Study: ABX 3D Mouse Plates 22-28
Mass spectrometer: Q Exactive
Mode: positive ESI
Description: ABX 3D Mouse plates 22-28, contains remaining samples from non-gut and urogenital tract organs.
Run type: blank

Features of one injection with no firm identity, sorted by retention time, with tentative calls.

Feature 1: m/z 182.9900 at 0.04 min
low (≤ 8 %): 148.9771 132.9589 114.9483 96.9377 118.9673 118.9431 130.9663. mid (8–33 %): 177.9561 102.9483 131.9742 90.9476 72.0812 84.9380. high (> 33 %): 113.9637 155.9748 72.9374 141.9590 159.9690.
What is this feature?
Reads as inorganic or metal-containing ion.

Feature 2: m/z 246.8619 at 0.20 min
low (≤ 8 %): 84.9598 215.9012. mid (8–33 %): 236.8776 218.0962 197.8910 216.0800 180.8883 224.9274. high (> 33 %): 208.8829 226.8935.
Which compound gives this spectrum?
Reads as inorganic or metal-containing ion.

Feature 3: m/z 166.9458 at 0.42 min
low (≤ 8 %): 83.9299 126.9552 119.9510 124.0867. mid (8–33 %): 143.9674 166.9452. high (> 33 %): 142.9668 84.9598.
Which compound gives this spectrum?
Reads as inorganic or metal-containing ion.

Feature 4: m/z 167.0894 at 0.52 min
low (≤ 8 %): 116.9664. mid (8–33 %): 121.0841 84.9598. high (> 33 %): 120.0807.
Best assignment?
Likely Phenylalanine, NC(Cc1ccccc1)C(=O)O (C9H11NO2, [M+H]+). The selected precursor is its M+1 isotope peak.

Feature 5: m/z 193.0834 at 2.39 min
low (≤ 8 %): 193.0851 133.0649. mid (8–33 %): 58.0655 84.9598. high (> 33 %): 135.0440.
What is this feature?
Tentative composition C7H9N6O+. Another ion of the same compound would help confirm this.

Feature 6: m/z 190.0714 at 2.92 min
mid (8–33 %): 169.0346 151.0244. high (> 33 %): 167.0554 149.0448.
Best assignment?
Reads as siloxane background ion.

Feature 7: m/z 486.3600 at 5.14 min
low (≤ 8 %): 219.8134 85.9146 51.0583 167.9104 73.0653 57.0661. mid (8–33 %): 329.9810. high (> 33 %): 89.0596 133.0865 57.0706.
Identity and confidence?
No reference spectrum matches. Formula: undetermined. Small ions: 133.0865 C6H13O3+, 89.0596 C4H9O2+, 73.0653 C4H9O+. Possible markers: 133.0865 (polyethylene glycol unit), 89.0596 (polyethylene glycol unit).

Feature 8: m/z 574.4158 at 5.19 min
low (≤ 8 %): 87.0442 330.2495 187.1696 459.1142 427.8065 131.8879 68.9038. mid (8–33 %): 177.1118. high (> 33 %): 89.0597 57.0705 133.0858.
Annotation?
Tentatively CCCCCCCOCCOCCOCCOCCOCCOCCOCCOCCOCCOCCO (C27H56O11, [M+NH4]+). Class: Organooxygen compounds.
Peaks: 187.1696 C11H23O2+; 177.1118 C8H17O4+; 133.0858 C6H13O3+; 89.0597 C4H9O2+; 87.0442 C4H7O2+; 57.0705 C4H9+
Ranked candidates for C27H56O11 [M+NH4]+: CCCCCCCOCCOCCOCCOCCOCCOCCOCCOCCOCCOCCO, p=0.63; not listed, p=0.37

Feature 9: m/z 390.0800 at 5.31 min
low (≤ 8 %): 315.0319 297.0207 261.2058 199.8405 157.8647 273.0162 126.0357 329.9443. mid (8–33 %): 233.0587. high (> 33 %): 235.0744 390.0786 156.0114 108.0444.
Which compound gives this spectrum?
Tentative composition C17H17ClN5O2S+.
Peaks: 390.0786 C17H17ClN5O2S+ (precursor); 297.0207 C11H10ClN4O2S+; 108.0444 C6H6NO+

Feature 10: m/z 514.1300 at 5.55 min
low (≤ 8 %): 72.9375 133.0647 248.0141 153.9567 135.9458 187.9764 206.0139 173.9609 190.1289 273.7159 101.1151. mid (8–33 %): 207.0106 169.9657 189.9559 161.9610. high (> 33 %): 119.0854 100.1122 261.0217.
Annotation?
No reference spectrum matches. Formula: undetermined. Small ions: 119.0854 C9H11+, 100.1122 C6H14N+.

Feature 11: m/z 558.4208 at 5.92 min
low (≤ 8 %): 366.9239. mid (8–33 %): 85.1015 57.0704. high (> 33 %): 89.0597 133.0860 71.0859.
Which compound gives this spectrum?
Tentatively CCCCCCCCCOCCOCCOCCOCCOCCOCCOCCOCCOCCO (C27H56O10, [M+NH4]+).
Peaks: 133.0860 C6H13O3+; 89.0597 C4H9O2+; 85.1015 C6H13+; 71.0859 C5H11+; 57.0704 C4H9+
Ranked candidates for C27H56O10 [M+NH4]+: CCCCCCCCCOCCOCCOCCOCCOCCOCCOCCOCCOCCO, p=0.54; not listed, p=0.46

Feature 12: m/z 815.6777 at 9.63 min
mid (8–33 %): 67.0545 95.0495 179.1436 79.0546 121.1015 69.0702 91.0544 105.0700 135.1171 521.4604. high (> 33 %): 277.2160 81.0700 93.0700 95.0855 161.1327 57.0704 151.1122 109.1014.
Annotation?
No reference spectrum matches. Formula: undetermined. Small ions: 161.1327 C12H17+, 151.1122 C10H15O+, 135.1171 C10H15+, 121.1015 C9H13+, 109.1014 C8H13+, 105.0700 C8H9+, 95.0855 C7H11+, 95.0495 C6H7O+, 93.0700 C7H9+, 91.0544 C7H7+, 81.0700 C6H9+, 79.0546 C6H7+, 69.0702 C5H9+, 67.0545 C5H7+, 57.0704 C4H9+. Possible markers: 91.0544 (benzyl or tropylium).

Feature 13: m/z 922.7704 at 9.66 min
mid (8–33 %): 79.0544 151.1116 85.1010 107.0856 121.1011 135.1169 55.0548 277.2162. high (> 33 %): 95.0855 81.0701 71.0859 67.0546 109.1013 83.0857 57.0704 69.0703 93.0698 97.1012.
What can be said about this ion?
Tentative composition C55H104NO9+. Another ion of the same compound would help confirm this.
Peaks: 277.2162 C18H29O2+; 151.1116 C10H15O+; 135.1169 C10H15+; 121.1011 C9H13+; 109.1013 C8H13+; 107.0856 C8H11+; 97.1012 C7H13+; 95.0855 C7H11+; 93.0698 C7H9+; 85.1010 C6H13+; 83.0857 C6H11+; 81.0701 C6H9+; 79.0544 C6H7+; 71.0859 C5H11+; 69.0703 C5H9+; 67.0546 C5H7+; 57.0704 C4H9+; 55.0548 C4H7+

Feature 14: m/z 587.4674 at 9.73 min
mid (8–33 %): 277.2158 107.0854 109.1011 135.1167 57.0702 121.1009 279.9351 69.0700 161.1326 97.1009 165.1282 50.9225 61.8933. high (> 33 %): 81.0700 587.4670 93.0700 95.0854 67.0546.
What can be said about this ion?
Tentative composition C37H63O5+.
Peaks: 587.4670 C37H63O5+ (precursor); 277.2158 C18H29O2+; 165.1282 C11H17O+; 161.1326 C12H17+; 135.1167 C10H15+; 121.1009 C9H13+; 109.1011 C8H13+; 107.0854 C8H11+; 97.1009 C7H13+; 95.0854 C7H11+; 93.0700 C7H9+; 81.0700 C6H9+; 69.0700 C5H9+; 67.0546 C5H7+; 57.0702 C4H9+

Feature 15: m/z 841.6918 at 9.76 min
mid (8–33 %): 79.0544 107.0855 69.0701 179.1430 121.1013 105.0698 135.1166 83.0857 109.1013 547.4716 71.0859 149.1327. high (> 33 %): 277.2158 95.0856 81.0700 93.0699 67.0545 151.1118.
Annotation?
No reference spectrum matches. Formula: undetermined. Small ions: 151.1118 C10H15O+, 149.1327 C11H17+, 135.1166 C10H15+, 121.1013 C9H13+, 109.1013 C8H13+, 107.0855 C8H11+, 105.0698 C8H9+, 95.0856 C7H11+, 93.0699 C7H9+, 83.0857 C6H11+, 81.0700 C6H9+, 79.0544 C6H7+, 71.0859 C5H11+, 69.0701 C5H9+, 67.0545 C5H7+.
